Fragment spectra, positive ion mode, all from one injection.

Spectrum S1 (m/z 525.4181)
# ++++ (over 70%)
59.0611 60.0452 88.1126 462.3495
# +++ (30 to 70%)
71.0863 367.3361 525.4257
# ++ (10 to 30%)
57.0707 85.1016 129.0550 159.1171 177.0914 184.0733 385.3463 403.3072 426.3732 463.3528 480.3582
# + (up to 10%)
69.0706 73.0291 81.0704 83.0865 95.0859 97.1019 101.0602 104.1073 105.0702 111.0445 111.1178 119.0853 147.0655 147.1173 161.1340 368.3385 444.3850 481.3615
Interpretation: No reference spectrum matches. No confident formula. Small ions: 161.1340 C12H17+, 159.1171 C12H15+, 147.1173 C11H15+, 111.1178 C8H15+, 105.0702 C8H9+, 104.1073 C5H14NO+, 97.1019 C7H13+, 95.0859 C7H11+, 88.1126 C5H14N+, 85.1016 C6H13+, 83.0865 C6H11+, 81.0704 C6H9+, 71.0863 C5H11+, 69.0706 C5H9+, 60.0452 C2H6NO+, 59.0611 C2H7N2+, 57.0707 C4H9+. RT 3.8 min.

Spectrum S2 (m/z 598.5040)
# ++++ (over 70%)
535.4354 [C33H59O5+ loss of C2H9NO]
# +++ (30 to 70%)
88.1126 111.0442 [C6H7O2+]
# ++ (10 to 30%)
59.0612 67.0551 [C5H7+] 69.0706 [C5H9+] 81.0705 [C6H9+] 115.0757 [C6H11O2+] 129.0548 [C6H9O3+] 143.0704 [C7H11O3+] 391.3575 [C26H47O2+] 393.2984 517.4263 [C33H57O4+ loss of C2H11NO2] 536.4370 553.4432
# + (up to 10%)
71.0863 [C5H11+] 73.0290 [C3H5O2+] 83.0861 [C6H11+] 85.1016 [C6H13+] 93.0705 [C7H9+] 95.0862 [C7H11+] 97.1014 [C7H13+] 101.0601 [C5H9O2+] 102.1284 109.1017 [C8H13+] 111.1174 119.0859 [C9H11+] 131.0861 133.0862 133.1010 161.0811 [C7H13O4+] 237.1848 [C15H25O2+] 343.2637 405.3719 503.4074 521.4177
Interpretation: Tentative composition C35H68NO6+. RT 3.8 min.

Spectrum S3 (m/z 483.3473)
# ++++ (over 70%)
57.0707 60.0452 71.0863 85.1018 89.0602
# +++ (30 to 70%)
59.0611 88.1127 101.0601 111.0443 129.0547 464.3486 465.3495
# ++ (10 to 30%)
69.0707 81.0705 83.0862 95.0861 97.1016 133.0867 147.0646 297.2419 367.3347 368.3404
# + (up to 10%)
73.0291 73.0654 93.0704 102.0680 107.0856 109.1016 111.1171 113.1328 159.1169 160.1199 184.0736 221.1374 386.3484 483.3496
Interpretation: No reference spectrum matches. No confident formula. Small ions: 159.1169 C12H15+, 133.0867 C6H13O3+, 113.1328 C8H17+, 111.1171 C8H15+, 109.1016 C8H13+, 107.0856 C8H11+, 97.1016 C7H13+, 95.0861 C7H11+, 93.0704 C7H9+, 89.0602 C4H9O2+, 88.1127 C5H14N+, 85.1018 C6H13+, 83.0862 C6H11+, 81.0705 C6H9+, 73.0654 C4H9O+, 73.0291 C3H5O2+, 71.0863 C5H11+, 69.0707 C5H9+, 60.0452 C2H6NO+, 59.0611 C2H7N2+, 57.0707 C4H9+. RT 3.7 min.

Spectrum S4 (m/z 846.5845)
# ++++ (over 70%)
184.0733
# ++ (10 to 30%)
86.0970 [C5H12N+] 125.0000 [C2H6O4P+] 846.5903 [C45H85NO11P+ precursor]
# + (up to 10%)
59.0612 60.0815 104.1076 185.0768
Interpretation: Tentatively CCCCCCCCCCCCCCCCC(=O)OC(COC(=O)CCCCCCC1C(O)CC(=O)C1C=CC(O)CCCCC)COP(=O)([O-])OCC[N+](C)(C)C or a related isomer (C45H84NO11P, [M+H]+). Likely class: Glycerophospholipids. RT 3.7 min.

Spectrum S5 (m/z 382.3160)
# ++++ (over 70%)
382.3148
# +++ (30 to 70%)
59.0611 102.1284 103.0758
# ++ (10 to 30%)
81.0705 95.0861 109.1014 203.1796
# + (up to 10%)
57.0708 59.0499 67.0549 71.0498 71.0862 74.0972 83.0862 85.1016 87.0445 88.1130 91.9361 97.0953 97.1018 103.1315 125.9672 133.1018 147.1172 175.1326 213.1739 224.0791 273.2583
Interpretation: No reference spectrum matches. Formula candidates: C20H40N5O2+ (88% of fragment height). Small ions: 147.1172 C11H15+, 133.1018 C10H13+, 109.1014 C8H13+, 102.1284 C6H16N+, 97.1018 C7H13+, 95.0861 C7H11+, 88.1130 C5H14N+, 87.0445 C4H7O2+, 85.1016 C6H13+, 83.0862 C6H11+, 81.0705 C6H9+, 74.0972 C4H12N+, 71.0862 C5H11+, 71.0498 C4H7O+, 67.0549 C5H7+, 59.0611 C2H7N2+, 59.0499 C3H7O+, 57.0708 C4H9+. RT 3.7 min.

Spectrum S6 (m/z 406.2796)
# ++++ (over 70%)
129.0184 [C5H5O4+]
# +++ (30 to 70%)
59.0611 81.0705 [C6H9+] 95.0860 [C7H11+] 185.0811 [C9H13O4+] 259.1539 [C13H23O5+]
# ++ (10 to 30%)
67.0548 [C5H7+] 69.0706 [C5H9+] 184.0733
# + (up to 10%)
57.0706 [C4H9+] 71.0862 [C5H11+] 73.0291 [C3H5O2+] 83.0863 [C6H11+] 89.0605 [C4H9O2+] 97.1019 [C7H13+] 109.1014 [C8H13+] 121.1015 [C9H13+] 123.1178 [C9H15+] 135.1171 [C10H15+] 257.7281 334.3076 361.2222 [C18H33O7+ loss of C2H7N] 370.2882
Interpretation: Tentatively CCCCCCOC(=O)C(O)(CC(=O)OCCCC)CC(=O)OCCCC or a related isomer (C20H36O7, [M+NH4]+). RT 3.7 min.
Structure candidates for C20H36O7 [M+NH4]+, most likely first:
  0.23 CCCCCCOC(=O)C(O)(CC(=O)OCCCC)CC(=O)OCCCC
  0.07 CCCCCCOC(=O)CC(O)(CC(=O)OCCCC)C(=O)OCCCC (in silico)
  0.70 none of these

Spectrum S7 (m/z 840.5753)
# ++++ (over 70%)
184.0733
# ++ (10 to 30%)
86.0970 [C5H12N+] 125.0000 840.5700 [C44H84NNaO10P+ precursor]
# + (up to 10%)
60.0816 [C3H10N+] 104.1075 185.0771 657.5059
Interpretation: Tentative composition C44H84NNaO10P+. Likely class: Glycerophospholipids. Another ion of the same compound would help confirm this. RT 3.8 min.

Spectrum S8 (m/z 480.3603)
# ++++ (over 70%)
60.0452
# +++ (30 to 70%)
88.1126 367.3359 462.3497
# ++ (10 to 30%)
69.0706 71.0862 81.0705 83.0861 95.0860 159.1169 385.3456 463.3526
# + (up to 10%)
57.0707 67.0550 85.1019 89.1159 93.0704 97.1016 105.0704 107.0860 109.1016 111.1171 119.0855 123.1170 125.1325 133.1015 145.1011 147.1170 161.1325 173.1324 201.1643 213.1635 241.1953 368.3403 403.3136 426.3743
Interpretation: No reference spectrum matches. Formula candidates: C28H51NO3P+ (92% of fragment height); C30H46N3O2+ (92% of fragment height). The first would be C28H50NO3P as [M+H]+. If C28H51NO3P+: peaks explained: 367.3359 C27H43+, 241.1953 C18H25+, 213.1635 C16H21+, 201.1643 C15H21+, 173.1324 C13H17+, 161.1325 C12H17+, 159.1169 C12H15+, 147.1170 C11H15+, 145.1011 C11H13+, 133.1015 C10H13+, 125.1325 C9H17+, 123.1170 C9H15+, 119.0855 C9H11+, 111.1171 C8H15+, 109.1016 C8H13+, 107.0860 C8H11+, 105.0704 C8H9+, 97.1016 C7H13+, 95.0860 C7H11+, 93.0704 C7H9+, 88.1126 C5H14N+, 85.1019 C6H13+, 83.0861 C6H11+, 81.0705 C6H9+, 71.0862 C5H11+, 69.0706 C5H9+, 67.0550 C5H7+, 57.0707 C4H9+. RT 3.8 min.

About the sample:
Organism or sample type: Homo sapiens
Study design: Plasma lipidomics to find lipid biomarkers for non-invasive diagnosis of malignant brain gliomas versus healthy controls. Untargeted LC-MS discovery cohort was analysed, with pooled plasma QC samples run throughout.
Material: plasma
Extract: chloroform/methanol (2:1)
Study: Metabolic detection of malignant brain gliomas through lipidomic analysis
